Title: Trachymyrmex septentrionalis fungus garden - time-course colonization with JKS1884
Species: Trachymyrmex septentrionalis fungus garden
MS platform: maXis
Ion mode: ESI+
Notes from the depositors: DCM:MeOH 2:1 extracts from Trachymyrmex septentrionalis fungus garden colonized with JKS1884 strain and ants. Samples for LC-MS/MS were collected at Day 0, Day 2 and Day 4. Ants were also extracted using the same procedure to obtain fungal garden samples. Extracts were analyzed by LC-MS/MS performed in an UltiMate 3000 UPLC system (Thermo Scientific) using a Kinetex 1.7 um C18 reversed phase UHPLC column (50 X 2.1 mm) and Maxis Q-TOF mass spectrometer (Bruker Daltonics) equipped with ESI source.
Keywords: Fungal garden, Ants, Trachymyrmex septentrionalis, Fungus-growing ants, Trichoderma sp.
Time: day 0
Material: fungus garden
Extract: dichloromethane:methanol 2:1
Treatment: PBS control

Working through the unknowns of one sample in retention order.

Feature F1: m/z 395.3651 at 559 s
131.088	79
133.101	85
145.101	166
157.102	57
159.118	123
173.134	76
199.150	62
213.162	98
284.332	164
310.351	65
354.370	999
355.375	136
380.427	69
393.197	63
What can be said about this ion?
By mass alone: 173.134 C13H17+, 159.118 C12H15+, 157.102 C12H13+.

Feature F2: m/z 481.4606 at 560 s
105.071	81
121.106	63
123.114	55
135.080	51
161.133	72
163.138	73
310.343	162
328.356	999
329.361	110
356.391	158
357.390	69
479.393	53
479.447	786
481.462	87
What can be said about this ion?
Tentative composition C31H61O3+. Another ion of the same compound would help confirm this.

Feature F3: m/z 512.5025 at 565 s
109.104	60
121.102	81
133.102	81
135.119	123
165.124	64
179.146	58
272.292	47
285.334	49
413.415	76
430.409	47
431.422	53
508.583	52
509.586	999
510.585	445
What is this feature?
Composition C32H66NO3+; not identified further. A better scan would help confirm this. Much of the strong signal is not assigned to this ion.

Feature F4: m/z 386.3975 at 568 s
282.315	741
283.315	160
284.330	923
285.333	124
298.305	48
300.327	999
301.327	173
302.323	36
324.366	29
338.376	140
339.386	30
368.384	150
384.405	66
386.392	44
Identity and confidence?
Tentative composition C24H52NO2+. Another ion of the same compound would help confirm this. Confidence 0.59.
Peaks:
  300.327 C19H42NO+ (C5H10O lost)
  282.315 C19H40N+

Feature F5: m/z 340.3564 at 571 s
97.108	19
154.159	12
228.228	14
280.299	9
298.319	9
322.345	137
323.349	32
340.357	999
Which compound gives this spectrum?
Composition C22H46NO+; not identified further. A better scan would help confirm this.

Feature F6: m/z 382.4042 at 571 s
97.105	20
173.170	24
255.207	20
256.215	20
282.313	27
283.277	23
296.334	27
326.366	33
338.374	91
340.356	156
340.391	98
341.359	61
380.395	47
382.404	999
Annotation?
Tentative composition C25H52NO+. A better scan would help confirm this.

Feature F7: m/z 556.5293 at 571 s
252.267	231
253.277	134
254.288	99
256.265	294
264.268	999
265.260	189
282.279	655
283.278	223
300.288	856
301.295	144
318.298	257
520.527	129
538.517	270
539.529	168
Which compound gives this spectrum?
Composition C34H70NO4+; not identified further. A better scan would help confirm this.

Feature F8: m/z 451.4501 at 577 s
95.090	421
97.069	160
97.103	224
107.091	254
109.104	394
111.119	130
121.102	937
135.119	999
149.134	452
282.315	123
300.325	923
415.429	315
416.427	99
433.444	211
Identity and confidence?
Tentative composition C30H59O2+. A better scan would help confirm this. Much of the strong signal is not assigned to this ion.
